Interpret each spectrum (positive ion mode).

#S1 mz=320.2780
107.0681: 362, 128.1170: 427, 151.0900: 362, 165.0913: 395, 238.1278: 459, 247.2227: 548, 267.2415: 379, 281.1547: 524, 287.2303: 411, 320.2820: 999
Small ions: 128.1170 C6H14N3+. Eluted at 280 s.

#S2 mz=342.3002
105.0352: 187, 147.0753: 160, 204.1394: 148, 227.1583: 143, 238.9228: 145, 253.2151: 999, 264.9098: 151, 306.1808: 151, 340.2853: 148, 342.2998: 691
Best ion formula, uncertain: C20H40NO3+. Some main peaks are unassigned, so the spectrum may be mixed. Eluted at 326 s.

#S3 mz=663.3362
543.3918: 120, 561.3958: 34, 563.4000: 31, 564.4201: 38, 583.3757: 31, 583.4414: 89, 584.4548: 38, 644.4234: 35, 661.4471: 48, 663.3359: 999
No annotation. Eluted at 392 s.

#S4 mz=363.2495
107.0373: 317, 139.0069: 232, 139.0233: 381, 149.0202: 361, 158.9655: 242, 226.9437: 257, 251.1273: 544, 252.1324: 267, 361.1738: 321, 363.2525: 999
Best ion formula, uncertain: C22H35O4+. This scan alone may not settle the call. Some main peaks are unassigned, so the spectrum may be mixed. Eluted at 501 s.

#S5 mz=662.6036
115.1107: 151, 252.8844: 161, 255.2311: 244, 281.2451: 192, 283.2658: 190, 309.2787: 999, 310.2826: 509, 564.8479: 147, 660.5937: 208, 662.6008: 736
No annotation. Eluted at 590 s.

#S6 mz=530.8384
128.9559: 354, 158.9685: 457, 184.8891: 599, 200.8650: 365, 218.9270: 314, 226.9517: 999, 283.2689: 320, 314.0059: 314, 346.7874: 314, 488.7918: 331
Neutral losses: C3H6 to 488.7918. Eluted at 592 s.

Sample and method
Sample origin: Homo sapiens
Acquired on: maXis
Treatment: personal products resumed
Method: C18 positive ESI, maXis Q-TOF
Clinical group: healthy
Material: skin swab, Arm
Time: week 9
Title: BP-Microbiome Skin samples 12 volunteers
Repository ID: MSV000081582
